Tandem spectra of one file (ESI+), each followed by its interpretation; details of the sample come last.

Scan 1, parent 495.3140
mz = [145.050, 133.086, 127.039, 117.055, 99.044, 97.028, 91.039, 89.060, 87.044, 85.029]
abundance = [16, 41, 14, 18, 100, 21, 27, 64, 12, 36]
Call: By mass alone: 145.050 C6H9O4+, 133.086 C6H13O3+, 127.039 C6H7O3+, 117.055 C5H9O3+, 99.044 C5H7O2+, 97.028 C5H5O2+, 91.039 C3H7O3+, 89.060 C4H9O2+, 87.044 C4H7O2+, 85.029 C4H5O2+. Commonly read as 133.086 (polyethylene glycol unit), 89.060 (polyethylene glycol unit), though other structures fit. RT 6.5 min.

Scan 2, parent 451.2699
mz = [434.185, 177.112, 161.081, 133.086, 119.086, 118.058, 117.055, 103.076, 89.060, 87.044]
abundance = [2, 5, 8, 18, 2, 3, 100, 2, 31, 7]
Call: By mass alone: 161.081 C7H13O4+, 133.086 C6H13O3+, 117.055 C5H9O3+, 89.060 C4H9O2+, 87.044 C4H7O2+. Commonly read as 133.086 (polyethylene glycol unit), 89.060 (polyethylene glycol unit), though other structures fit. Tentative formulas, best first: C25H39O7+ 0.33. RT 6.5 min.

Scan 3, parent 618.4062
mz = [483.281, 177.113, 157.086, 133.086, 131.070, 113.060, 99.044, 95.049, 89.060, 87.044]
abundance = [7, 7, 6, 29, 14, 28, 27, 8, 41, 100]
annotation = ["", "C8H17O4+", "C8H13O3+", "C6H13O3+", "C6H11O3+", "C6H9O2+", "C5H7O2+", "C6H7O+", "C4H9O2+", "C4H7O2+"]
Call: Likely formula C28H56O13 ([M+NH4]+, ion C28H60NO13+). (p = 0.89). RT 6.6 min.
Ranked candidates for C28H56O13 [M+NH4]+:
- CCCCOCCOCCOCCOCCOCCOCCOCCOCCOCCOCCOCCOC(C)=O: 0.21
- CCCCOCCOCCOCCOCCOCCOCCOCCOCCOCCOCCOCCC(=O)OC: 0.04
- other: 0.75

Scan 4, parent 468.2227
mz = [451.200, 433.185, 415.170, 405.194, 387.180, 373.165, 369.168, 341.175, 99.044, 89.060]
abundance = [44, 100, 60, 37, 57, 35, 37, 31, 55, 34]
annotation = ["", "C23H29O8+ loss of H2O + NH3", "", "", "C22H27O6+ loss of CH7NO3", "C21H25O6+ loss of C2H9NO3", "", "C21H25O4+", "C5H7O2+", "C4H9O2+"]
Call: Likely formula C23H30O9 ([M+NH4]+, ion C23H34NO9+). (p = 0.89). RT 6.6 min.

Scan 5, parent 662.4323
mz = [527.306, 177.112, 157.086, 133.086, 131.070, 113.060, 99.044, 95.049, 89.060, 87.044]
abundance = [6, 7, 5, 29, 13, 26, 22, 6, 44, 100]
annotation = ["", "C8H17O4+", "C8H13O3+", "C6H13O3+", "C6H11O3+", "C6H9O2+", "C5H7O2+", "C6H7O+", "C4H9O2+", "C4H7O2+"]
Call: Likely formula C30H60O14 ([M+NH4]+, ion C30H64NO14+). (p = 0.89). RT 6.6 min.

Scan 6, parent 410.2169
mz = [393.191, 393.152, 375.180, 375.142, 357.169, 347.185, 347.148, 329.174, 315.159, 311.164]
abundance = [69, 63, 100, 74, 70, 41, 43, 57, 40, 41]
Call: Neutral losses: NH3 to 393.191, H2O + NH3 to 375.180. RT 6.7 min.

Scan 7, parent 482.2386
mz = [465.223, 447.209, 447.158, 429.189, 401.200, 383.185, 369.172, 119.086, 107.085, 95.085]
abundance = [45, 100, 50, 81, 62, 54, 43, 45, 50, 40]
annotation = ["", "", "", "", "", "C23H27O5+ loss of CH9NO4", "", "C9H11+", "C8H11+", "C7H11+"]
Call: Likely formula C24H32O9 ([M+NH4]+, ion C24H36NO9+). (p = 0.91). RT 6.7 min.

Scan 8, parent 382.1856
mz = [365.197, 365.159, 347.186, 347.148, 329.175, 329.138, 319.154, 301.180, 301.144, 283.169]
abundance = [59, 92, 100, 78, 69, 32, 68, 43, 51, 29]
annotation = ["", "C19H25O7+ loss of NH3", "", "C19H23O6+ loss of H2O + NH3", "", "C19H21O5+ loss of 2 H2O + NH3", "C18H23O5+ loss of CH5NO2", "", "C18H21O4+ loss of CH7NO3", ""]
Call: Likely formula C19H24O7 ([M+NH4]+, ion C19H28NO7+). (p = 0.95). RT 6.9 min.

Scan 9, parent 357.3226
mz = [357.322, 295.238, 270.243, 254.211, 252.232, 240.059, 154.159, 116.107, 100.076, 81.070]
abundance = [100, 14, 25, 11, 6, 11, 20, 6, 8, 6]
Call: By mass alone: 154.159 C10H20N+, 116.107 C6H14NO+, 100.076 C5H10NO+, 81.070 C6H9+. Tentative formulas, best first: C19H41N4O2+ 0.27. RT 6.9 min.

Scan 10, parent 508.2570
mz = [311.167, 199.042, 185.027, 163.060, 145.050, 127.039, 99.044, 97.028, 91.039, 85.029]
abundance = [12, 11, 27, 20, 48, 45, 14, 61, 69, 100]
annotation = ["C17H27O3S+", "C9H11O3S+", "C8H9O3S+", "C6H11O5+", "C6H9O4+", "C6H7O3+", "C5H7O2+", "C5H5O2+", "C3H7O3+", "C4H5O2+"]
Call: Likely formula C23H38O9S ([M+NH4]+, ion C23H42NO9S+). (p = 0.70). RT 7.0 min.
Ranked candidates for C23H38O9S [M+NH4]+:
- O=S(=O)(O)c1ccc(CCCCCCCCCCCOC2OC(CO)C(O)C(O)C2O)cc1 (in silico): 0.16
- other: 0.84

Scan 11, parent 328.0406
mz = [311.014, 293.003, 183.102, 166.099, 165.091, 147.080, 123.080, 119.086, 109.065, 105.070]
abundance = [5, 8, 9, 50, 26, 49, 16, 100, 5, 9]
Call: By mass alone: 123.080 C8H11O+, 119.086 C9H11+, 105.070 C8H9+. Tentative formulas, best first: C14H15ClNO4S+ 0.35. RT 7.0 min.

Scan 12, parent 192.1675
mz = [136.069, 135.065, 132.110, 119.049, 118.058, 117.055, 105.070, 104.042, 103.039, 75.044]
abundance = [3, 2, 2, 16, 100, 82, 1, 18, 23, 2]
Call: Best ion formula, uncertain: C10H23O3+. The selected precursor is its M+1 isotope peak. RT 7.1 min.

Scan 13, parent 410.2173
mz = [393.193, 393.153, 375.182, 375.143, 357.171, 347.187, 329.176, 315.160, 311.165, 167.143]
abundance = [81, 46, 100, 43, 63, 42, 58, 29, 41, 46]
annotation = ["", "", "", "", "", "", "C20H25O4+ loss of CH7NO3", "", "C20H23O3+ loss of CH9NO4", "C11H19O+"]
Call: Likely formula C21H28O7 ([M+NH4]+, ion C21H32NO7+). (p = 0.95). RT 7.1 min.

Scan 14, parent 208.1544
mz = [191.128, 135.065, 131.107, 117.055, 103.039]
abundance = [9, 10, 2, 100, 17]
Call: Likely formula C9H18O4 ([M+NH4]+, ion C9H22NO4+). Some main peaks are unassigned, so the spectrum may be mixed. RT 7.1 min.

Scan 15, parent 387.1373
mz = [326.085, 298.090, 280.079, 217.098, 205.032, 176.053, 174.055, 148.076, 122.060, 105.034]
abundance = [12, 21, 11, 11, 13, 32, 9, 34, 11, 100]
annotation = ["C18H16NO3S+ loss of C2H7NO", "C17H16NO2S+ loss of C3H7NO2", "C17H14NOS+", "C12H13N2O2+", "C11H9O2S+", "C10H10NS+", "C10H8NO2+", "C9H10NO+", "C7H8NO+", "C7H5O+"]
Call: Likely formula C20H22N2O4S ([M+H]+, ion C20H23N2O4S+). (p = 0.90). RT 7.1 min.

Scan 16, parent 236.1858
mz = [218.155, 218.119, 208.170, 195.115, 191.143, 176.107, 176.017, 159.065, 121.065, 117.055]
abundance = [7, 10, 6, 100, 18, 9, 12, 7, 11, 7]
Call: Composition C11H26NO4+; not identified further. This scan alone may not settle the call. RT 7.1 min.

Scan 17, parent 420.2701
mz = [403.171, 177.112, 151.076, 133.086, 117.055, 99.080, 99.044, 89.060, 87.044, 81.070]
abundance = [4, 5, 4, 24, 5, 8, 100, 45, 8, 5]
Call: By mass alone: 133.086 C6H13O3+, 117.055 C5H9O3+, 99.080 C6H11O+, 99.044 C5H7O2+, 89.060 C4H9O2+, 87.044 C4H7O2+. Commonly read as 133.086 (polyethylene glycol unit), 89.060 (polyethylene glycol unit), though other structures fit. Tentative formulas, best first: C19H38N3O7+ 0.10. RT 7.1 min.

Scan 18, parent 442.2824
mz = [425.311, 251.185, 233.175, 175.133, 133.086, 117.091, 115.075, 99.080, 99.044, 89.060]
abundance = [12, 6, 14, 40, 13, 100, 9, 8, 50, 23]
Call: By mass alone: 133.086 C6H13O3+, 117.091 C6H13O2+, 115.075 C6H11O2+, 99.080 C6H11O+, 99.044 C5H7O2+, 89.060 C4H9O2+. Commonly read as 89.060 (polyethylene glycol unit), though other structures fit. RT 7.1 min.

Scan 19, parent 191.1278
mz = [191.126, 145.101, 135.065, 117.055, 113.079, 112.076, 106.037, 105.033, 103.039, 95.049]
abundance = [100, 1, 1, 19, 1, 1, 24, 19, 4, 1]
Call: By mass alone: 117.055 C5H9O3+, 103.039 C4H7O3+. RT 7.2 min.

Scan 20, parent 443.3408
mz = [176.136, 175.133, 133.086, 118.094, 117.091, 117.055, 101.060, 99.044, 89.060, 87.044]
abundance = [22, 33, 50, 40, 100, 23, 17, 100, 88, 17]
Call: [M+NH4]+ of C21H44O8; a weak lead is PPG (7), CC(O)COC(C)COC(C)COC(C)COC(C)COC(C)COC(C)CO or something close to it. The selected precursor is its M+1 isotope peak. (p = 0.54). RT 7.2 min.

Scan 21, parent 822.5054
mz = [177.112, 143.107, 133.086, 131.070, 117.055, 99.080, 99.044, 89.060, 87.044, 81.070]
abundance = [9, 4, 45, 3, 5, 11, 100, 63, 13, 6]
annotation = ["C8H17O4+", "C8H15O2+", "C6H13O3+", "", "C5H9O3+", "C6H11O+", "C5H7O2+", "C4H9O2+", "C4H7O2+", "C6H9+"]
Call: Likely formula C37H72O18 ([M+NH4]+, ion C37H76NO18+). (p = 0.90). RT 7.2 min.

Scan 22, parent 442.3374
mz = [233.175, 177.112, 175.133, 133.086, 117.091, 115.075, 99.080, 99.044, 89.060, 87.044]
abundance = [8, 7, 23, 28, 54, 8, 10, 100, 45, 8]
annotation = ["C12H25O4+", "C8H17O4+", "C9H19O3+", "C6H13O3+", "C6H13O2+", "C6H11O2+", "C6H11O+", "C5H7O2+", "C4H9O2+", "C4H7O2+"]
Call: [M+NH4]+ of C21H44O8; a weak lead is PPG (7), CC(O)COC(C)COC(C)COC(C)COC(C)COC(C)COC(C)CO or something close to it. (p = 0.56). RT 7.2 min.

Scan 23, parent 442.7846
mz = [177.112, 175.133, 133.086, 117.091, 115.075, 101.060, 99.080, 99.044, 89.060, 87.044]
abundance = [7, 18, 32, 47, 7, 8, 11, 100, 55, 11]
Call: By mass alone: 133.086 C6H13O3+, 117.091 C6H13O2+, 115.075 C6H11O2+, 101.060 C5H9O2+, 99.080 C6H11O+, 99.044 C5H7O2+, 89.060 C4H9O2+, 87.044 C4H7O2+. Commonly read as 133.086 (polyethylene glycol unit), 89.060 (polyethylene glycol unit), though other structures fit. RT 7.2 min.

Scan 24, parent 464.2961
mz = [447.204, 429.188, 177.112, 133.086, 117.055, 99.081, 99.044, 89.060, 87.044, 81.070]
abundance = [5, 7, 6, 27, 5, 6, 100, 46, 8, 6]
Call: By mass alone: 133.086 C6H13O3+, 99.081 C6H11O+, 99.044 C5H7O2+, 89.060 C4H9O2+, 87.044 C4H7O2+, 81.070 C6H9+. Commonly read as 133.086 (polyethylene glycol unit), 89.060 (polyethylene glycol unit), though other structures fit. RT 7.2 min.

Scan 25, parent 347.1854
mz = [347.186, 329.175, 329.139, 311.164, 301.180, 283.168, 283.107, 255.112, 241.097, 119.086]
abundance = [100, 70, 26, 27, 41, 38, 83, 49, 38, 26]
annotation = ["precursor", "C20H25O4+ loss of H2O", "", "C20H23O3+ loss of 2 H2O", "C19H25O3+ loss of CH2O2", "", "", "", "", "C9H11+"]
Call: Composition C20H27O5+; not identified further. (p = 1.00). RT 7.2 min.

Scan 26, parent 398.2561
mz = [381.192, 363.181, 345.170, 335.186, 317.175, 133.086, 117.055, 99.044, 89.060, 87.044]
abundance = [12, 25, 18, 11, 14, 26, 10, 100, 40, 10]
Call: By mass alone: 133.086 C6H13O3+, 117.055 C5H9O3+, 99.044 C5H7O2+, 89.060 C4H9O2+, 87.044 C4H7O2+. Commonly read as 133.086 (polyethylene glycol unit), 89.060 (polyethylene glycol unit), though other structures fit. RT 7.2 min.

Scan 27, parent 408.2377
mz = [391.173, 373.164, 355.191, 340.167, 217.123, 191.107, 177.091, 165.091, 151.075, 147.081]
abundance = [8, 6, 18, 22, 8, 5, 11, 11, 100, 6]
annotation = ["", "", "C22H27O4+ loss of 2 H2O + NH3", "C21H24O4+•", "C14H17O2+", "C12H15O2+", "C11H13O2+", "C10H13O2+", "C9H11O2+", "C10H11O+"]
Call: Tentatively 2,3-bis[(3,4-dimethoxyphenyl)methyl]butane-1,4-diol, COc1ccc(CC(CO)C(CO)Cc2ccc(OC)c(OC)c2)cc1OC (C22H30O6, [M+NH4]+). Class: Dibenzylbutane lignans. (p = 0.51). RT 7.2 min.
Ranked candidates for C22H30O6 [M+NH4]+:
- 2,3-bis[(3,4-dimethoxyphenyl)methyl]butane-1,4-diol, COc1ccc(CC(CO)C(CO)Cc2ccc(OC)c(OC)c2)cc1OC: 0.51
- other: 0.49

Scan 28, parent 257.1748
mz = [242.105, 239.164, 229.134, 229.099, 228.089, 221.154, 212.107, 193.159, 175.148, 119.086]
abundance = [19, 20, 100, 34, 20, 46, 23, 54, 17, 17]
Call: Composition C14H25O4+; not identified further. This scan alone may not settle the call. RT 7.3 min.

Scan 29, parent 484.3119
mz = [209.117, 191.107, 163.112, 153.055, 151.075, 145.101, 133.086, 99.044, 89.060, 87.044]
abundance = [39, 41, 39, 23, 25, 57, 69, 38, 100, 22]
annotation = ["C12H17O3+", "C12H15O2+", "C11H15O+", "C8H9O3+", "C9H11O2+", "C11H13+", "C6H13O3+", "C5H7O2+", "C4H9O2+", "C4H7O2+"]
Call: Likely formula C22H42O10 ([M+NH4]+, ion C22H46NO10+). (p = 0.80). RT 7.4 min.

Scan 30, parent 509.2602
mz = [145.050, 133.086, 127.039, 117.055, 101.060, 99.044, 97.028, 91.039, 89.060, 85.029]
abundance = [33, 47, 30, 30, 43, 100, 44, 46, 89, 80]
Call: By mass alone: 145.050 C6H9O4+, 133.086 C6H13O3+, 127.039 C6H7O3+, 117.055 C5H9O3+, 101.060 C5H9O2+, 99.044 C5H7O2+, 97.028 C5H5O2+, 91.039 C3H7O3+, 89.060 C4H9O2+, 85.029 C4H5O2+. Commonly read as 133.086 (polyethylene glycol unit), 89.060 (polyethylene glycol unit), though other structures fit. Tentative formulas, best first: C23H41O12+ 0.50. RT 7.4 min.

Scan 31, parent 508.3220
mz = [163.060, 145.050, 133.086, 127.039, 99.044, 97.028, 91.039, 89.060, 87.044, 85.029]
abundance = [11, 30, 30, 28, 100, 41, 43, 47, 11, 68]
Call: By mass alone: 163.060 C6H11O5+, 145.050 C6H9O4+, 133.086 C6H13O3+, 127.039 C6H7O3+, 99.044 C5H7O2+, 97.028 C5H5O2+, 91.039 C3H7O3+, 89.060 C4H9O2+, 87.044 C4H7O2+, 85.029 C4H5O2+. Commonly read as 133.086 (polyethylene glycol unit), 89.060 (polyethylene glycol unit), though other structures fit. Tentative formulas, best first: C25H51NO5PS+ 0.11. RT 7.4 min.

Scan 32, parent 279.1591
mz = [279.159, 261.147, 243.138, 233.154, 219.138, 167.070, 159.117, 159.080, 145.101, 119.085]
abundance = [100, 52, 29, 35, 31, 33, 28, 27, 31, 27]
annotation = ["precursor", "", "C16H19O2+ loss of 2 H2O", "C15H21O2+ loss of CH2O2", "C14H19O2+ loss of C2H4O2", "C9H11O3+", "C12H15+", "C11H11O+", "C11H13+", "C9H11+"]
Call: Likely formula C16H22O4 ([M+H]+, ion C16H23O4+). (p = 0.89). RT 7.4 min.

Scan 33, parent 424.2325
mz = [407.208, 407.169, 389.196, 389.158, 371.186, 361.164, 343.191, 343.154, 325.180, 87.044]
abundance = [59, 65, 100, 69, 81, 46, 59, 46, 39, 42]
annotation = ["C22H31O7+ loss of NH3", "", "C22H29O6+ loss of H2O + NH3", "", "C22H27O5+ loss of 2 H2O + NH3", "C20H25O6+ loss of C2H9NO", "C21H27O4+ loss of CH7NO3", "C20H23O5+ loss of C2H11NO2", "C21H25O3+ loss of CH9NO4", "C4H7O2+"]
Call: Likely formula C22H30O7 ([M+NH4]+, ion C22H34NO7+). (p = 0.89). RT 7.4 min.

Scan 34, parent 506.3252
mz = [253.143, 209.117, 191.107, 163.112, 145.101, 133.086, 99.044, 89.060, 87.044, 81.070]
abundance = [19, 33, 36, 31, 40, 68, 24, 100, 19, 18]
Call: By mass alone: 163.112 C11H15O+, 145.101 C11H13+, 133.086 C6H13O3+, 99.044 C5H7O2+, 89.060 C4H9O2+, 87.044 C4H7O2+, 81.070 C6H9+. Commonly read as 133.086 (polyethylene glycol unit), 89.060 (polyethylene glycol unit), though other structures fit. Tentative formulas, best first: C25H49NO7P+ 0.18. RT 7.4 min.

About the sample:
Source given for the study: environmental samples
Acquired on: Q Exactive
Study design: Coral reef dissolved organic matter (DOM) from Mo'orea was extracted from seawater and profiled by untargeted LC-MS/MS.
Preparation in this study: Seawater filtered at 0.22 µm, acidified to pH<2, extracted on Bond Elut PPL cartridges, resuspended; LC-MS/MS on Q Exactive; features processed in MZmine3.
Setting: coral reef, Mo'orea
Method: Q Exactive LC-MS/MS, PPL extract
Material: seawater DOM (PPL extract)
Study: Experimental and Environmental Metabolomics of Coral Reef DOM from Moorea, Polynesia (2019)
